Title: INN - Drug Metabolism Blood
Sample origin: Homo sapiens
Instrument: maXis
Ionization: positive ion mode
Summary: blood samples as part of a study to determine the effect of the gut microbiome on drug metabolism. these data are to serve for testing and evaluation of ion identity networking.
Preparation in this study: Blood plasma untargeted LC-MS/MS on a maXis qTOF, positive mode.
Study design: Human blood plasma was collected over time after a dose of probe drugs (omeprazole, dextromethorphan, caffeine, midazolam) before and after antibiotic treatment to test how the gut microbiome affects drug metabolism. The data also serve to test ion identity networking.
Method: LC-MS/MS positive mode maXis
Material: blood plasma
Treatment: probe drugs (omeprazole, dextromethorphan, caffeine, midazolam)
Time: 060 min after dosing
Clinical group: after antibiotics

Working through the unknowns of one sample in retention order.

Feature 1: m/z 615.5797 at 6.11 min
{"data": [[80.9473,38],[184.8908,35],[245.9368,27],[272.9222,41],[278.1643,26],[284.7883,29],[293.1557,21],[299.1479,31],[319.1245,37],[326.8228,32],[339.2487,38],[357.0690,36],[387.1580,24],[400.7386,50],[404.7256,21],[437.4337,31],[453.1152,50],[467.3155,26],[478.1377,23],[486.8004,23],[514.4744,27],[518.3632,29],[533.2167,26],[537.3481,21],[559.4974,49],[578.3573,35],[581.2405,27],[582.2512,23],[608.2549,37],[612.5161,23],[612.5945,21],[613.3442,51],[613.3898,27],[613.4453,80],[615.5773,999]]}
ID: Best ion formula, uncertain: C38H76N2NaO2+. This ion alone may not settle the call.

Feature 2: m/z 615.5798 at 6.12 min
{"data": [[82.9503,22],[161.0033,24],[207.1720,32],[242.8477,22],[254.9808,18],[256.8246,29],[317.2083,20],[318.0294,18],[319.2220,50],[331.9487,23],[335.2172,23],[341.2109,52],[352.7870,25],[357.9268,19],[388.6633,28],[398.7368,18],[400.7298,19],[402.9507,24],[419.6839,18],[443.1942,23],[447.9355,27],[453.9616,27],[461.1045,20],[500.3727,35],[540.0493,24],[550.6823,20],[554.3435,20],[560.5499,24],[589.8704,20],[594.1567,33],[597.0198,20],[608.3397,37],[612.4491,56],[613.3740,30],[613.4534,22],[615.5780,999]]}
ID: Best ion formula, uncertain: C38H76N2NaO2+. This ion alone may not settle the call.

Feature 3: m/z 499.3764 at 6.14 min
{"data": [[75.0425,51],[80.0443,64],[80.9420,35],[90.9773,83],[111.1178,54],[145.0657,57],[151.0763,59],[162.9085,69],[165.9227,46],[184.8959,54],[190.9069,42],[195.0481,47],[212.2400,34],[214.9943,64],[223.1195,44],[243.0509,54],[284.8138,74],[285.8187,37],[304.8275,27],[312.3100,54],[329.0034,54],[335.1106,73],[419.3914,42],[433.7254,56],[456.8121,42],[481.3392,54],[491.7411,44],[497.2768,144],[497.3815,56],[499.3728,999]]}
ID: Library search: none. No confident formula. Low-mass fragments fit 111.1178 C8H15+, 75.0425 C3H7O2+.

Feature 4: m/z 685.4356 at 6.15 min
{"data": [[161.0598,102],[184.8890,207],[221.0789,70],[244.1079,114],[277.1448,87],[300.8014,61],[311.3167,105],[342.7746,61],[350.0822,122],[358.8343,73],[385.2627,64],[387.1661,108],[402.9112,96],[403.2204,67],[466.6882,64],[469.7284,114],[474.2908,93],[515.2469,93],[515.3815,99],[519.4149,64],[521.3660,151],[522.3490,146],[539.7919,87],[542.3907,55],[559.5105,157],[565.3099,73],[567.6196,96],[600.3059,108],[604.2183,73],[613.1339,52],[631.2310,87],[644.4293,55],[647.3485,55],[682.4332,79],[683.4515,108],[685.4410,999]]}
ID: Best ion formula, uncertain: C42H63NaO4P+. This ion alone may not settle the call.

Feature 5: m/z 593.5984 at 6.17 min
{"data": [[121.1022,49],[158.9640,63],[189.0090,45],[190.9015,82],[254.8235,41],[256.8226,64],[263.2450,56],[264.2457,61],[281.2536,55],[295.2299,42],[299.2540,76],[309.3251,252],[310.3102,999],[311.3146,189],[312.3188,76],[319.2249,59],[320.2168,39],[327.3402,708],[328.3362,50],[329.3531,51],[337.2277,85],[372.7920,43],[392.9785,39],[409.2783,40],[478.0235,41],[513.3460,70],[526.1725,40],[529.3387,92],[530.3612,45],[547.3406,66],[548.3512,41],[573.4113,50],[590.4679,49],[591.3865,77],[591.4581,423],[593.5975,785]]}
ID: Best ion formula, uncertain: C38H77N2O2+. Likely class: Fatty Acyls.
Peak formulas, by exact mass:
- 593.5975 precursor
- 329.3531 C20H45N2O+
- 327.3402 C20H43N2O+
- 310.3102 C20H40NO+
- 309.3251 C20H41N2+
- 121.1022 C9H13+
Structure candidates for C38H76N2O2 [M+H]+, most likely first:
- CCCCCCCCCCCCCCCCCC(=O)NCCNC(=O)CCCCCCCCCCCCCCCCC: 0.39
- CC(C)CCCCCCCCCCCCCCC(=O)NCCNC(=O)CCCCCCCCCCCCCCC(C)C: 0.06
- none of these: 0.55

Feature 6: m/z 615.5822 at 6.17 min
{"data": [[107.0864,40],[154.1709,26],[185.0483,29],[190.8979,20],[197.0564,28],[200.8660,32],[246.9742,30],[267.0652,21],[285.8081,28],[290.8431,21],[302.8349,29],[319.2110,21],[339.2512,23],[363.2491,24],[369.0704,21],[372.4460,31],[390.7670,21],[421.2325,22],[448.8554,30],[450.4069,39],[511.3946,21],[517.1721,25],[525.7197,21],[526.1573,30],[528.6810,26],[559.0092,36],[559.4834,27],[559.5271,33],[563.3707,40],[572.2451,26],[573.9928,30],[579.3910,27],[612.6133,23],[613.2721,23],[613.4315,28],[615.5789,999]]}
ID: The ion is C38H76N2NaO2+. This ion alone may not settle the call.

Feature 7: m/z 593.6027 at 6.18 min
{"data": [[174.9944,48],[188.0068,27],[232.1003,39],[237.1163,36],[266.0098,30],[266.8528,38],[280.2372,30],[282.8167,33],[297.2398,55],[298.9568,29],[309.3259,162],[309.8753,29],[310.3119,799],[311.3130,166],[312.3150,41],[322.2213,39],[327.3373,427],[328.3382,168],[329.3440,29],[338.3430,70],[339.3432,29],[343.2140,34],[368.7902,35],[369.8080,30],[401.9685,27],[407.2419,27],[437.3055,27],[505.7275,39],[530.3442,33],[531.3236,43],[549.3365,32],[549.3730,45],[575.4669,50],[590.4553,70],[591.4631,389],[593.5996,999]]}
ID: Best ion formula, uncertain: C38H77N2O2+.
Peak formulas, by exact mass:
- 593.5996 precursor
- 338.3430 C22H44NO+
- 327.3373 C20H43N2O+
- 310.3119 C20H40NO+
- 309.3259 C20H41N2+
Structure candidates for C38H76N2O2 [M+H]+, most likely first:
- CCCCCCCCCCCCCCCCCC(=O)NCCNC(=O)CCCCCCCCCCCCCCCCC: 0.39
- none of these: 0.61

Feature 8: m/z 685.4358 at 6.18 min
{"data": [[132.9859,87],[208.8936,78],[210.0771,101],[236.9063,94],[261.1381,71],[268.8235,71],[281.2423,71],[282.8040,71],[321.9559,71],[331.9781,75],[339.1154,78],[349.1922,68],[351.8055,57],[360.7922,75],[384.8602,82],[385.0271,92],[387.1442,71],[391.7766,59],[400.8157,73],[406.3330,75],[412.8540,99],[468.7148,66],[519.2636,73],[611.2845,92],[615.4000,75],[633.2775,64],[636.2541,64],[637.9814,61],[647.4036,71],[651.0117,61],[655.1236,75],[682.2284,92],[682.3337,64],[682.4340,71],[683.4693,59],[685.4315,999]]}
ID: The ion is C42H63NaO4P+. This ion alone may not settle the call.

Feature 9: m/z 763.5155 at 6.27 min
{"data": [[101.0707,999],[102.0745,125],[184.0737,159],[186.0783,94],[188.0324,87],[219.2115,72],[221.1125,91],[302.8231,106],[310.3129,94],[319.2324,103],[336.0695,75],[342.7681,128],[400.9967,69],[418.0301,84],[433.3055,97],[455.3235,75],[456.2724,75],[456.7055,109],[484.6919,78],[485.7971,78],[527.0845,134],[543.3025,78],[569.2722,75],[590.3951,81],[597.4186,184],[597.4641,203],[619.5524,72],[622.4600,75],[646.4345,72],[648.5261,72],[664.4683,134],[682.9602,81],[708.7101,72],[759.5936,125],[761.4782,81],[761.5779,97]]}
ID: Best ion formula, uncertain: C42H77NaO8P+. This ion alone may not settle the call. Much of the strong signal is not assigned to this ion.

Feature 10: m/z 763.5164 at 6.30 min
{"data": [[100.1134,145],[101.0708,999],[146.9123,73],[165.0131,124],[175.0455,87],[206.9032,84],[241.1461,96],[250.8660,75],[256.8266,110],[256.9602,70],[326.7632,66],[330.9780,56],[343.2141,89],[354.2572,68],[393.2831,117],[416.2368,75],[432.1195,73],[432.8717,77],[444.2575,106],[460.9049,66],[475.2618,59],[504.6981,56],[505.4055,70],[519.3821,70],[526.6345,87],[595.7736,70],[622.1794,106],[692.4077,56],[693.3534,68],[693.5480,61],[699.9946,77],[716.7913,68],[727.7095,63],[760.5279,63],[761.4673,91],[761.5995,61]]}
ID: Best ion formula, uncertain: C42H77NaO8P+. This ion alone may not settle the call. Much of the strong signal is not assigned to this ion.

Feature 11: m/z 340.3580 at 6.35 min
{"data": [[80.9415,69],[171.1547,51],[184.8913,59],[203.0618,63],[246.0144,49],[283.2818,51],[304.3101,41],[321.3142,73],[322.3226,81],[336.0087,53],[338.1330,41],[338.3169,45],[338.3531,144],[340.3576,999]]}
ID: Best ion formula, uncertain: C22H46NO+. A better scan would help confirm this.

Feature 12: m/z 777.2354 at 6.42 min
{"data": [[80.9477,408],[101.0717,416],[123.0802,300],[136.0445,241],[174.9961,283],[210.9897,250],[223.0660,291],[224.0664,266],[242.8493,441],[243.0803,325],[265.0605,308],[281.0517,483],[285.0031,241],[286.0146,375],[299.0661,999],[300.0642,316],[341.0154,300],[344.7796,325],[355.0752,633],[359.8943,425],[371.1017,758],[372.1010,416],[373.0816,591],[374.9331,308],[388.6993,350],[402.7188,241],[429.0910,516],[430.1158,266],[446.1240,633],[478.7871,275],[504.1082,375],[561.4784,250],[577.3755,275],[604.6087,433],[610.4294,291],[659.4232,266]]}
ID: Likely siloxane background ion. A better scan would help confirm this.

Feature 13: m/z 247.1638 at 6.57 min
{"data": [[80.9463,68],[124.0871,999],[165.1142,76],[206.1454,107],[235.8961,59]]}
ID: Best ion formula, uncertain: C12H19N6+. A better scan would help confirm this.
Peak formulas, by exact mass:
- 165.1142 C8H13N4+ (C4H6N2 lost)
- 124.0871 C6H10N3+ (C6H9N3 lost)

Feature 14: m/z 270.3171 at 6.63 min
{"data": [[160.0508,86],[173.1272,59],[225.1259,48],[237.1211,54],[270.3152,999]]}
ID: Best ion formula, uncertain: C18H40N+.

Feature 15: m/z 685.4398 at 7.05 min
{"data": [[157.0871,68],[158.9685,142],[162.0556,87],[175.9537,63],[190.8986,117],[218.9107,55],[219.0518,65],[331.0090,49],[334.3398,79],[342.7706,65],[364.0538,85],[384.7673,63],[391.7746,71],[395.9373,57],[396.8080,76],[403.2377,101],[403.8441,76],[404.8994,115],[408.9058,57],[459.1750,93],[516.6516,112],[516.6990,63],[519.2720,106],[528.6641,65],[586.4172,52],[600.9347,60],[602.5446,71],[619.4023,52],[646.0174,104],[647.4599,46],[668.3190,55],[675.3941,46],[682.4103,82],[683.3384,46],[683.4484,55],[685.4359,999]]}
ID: Likely siloxane background ion. A better scan would help confirm this.
